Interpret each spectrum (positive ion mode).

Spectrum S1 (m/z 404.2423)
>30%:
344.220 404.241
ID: Ion formula probably C23H34NO5+. Eluted at 4.9 min.
Annotated peaks: m/z 344.220 C21H30NO3+ (loss of C2H4O2); m/z 404.241 C23H34NO5+ (precursor)

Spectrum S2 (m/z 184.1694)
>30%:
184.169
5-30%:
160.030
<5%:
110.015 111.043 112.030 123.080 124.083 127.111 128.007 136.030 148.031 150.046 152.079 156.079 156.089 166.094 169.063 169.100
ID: Ion formula probably C11H22NO+. Eluted at 4.8 min.

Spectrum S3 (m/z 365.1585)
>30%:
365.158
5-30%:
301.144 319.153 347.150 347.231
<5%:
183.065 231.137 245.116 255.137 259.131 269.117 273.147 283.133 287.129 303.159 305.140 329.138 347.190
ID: C19H25O7+; most likely C19H24O7 as [M+H]+. No structure assigned. Eluted at 4.7 min.

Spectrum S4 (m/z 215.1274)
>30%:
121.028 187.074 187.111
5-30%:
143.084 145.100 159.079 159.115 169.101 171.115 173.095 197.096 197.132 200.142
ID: Ion formula probably C11H19O4+. Another ion of the same compound would help confirm this. Eluted at 4.8 min.

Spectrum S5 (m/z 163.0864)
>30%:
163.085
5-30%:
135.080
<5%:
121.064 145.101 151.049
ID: C9H11N2O+; most likely C9H10N2O as [M+H]+. No structure assigned. Eluted at 4.8 min.

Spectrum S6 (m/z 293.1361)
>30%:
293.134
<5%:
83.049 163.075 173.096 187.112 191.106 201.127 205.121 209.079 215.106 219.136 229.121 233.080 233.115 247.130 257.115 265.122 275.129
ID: Ion formula probably C14H22NaO5+. Another ion of the same compound would help confirm this. Eluted at 4.8 min.
Annotated peaks: m/z 83.049 C5H7O+; m/z 163.075 C10H11O2+; m/z 191.106 C12H15O2+; m/z 201.127 C14H17O+ (loss of H5NaO4); m/z 205.121 C13H17O2+ (loss of CH5NaO3); m/z 209.079 C11H13O4+ (loss of C3H9NaO); m/z 215.106 C14H15O2+ (loss of H7NaO3); m/z 219.136 C14H19O2+ (loss of H3NaO3); m/z 233.115 C12H18NaO3+ (loss of C2H4O2); m/z 247.130 C13H20NaO3+ (loss of CH2O2); m/z 293.134 C14H22NaO5+ (precursor)

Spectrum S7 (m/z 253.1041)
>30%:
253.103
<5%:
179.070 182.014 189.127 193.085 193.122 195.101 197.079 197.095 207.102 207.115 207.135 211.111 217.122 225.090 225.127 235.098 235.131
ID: Ion formula probably C11H18NaO5+. This spectrum alone may not be enough to confirm it. Eluted at 4.9 min.

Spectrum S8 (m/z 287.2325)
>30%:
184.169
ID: Ion formula probably C15H31N2O3+. Class: Carboxylic acids and derivatives. Eluted at 4.8 min.
Structure candidates for C15H30N2O3 [M+H]+, most likely first: carboxymethyl-dimethyl-[3-(octanoylamino)propyl]azanium, CCCCCCCC(=O)NCCC[N+](C)(C)CC(=O)[O-]: 49%; none of these: 51%
Annotated peaks: m/z 184.169 C11H22NO+

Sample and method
Source given for the study: environmental samples
Mass spectrometer: LTQ Orbitrap Elite
Study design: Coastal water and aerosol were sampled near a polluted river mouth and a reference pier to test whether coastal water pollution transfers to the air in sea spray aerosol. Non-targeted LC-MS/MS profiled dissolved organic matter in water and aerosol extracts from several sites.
Run details: latitude and longitude as deposited: 32.87 N, 117.26 W; method: LC-MS/MS positive mode, LTQ Orbitrap Elite; setting: pier ocean water; material: seawater or river water; extract: PPL solid-phase extraction
Study: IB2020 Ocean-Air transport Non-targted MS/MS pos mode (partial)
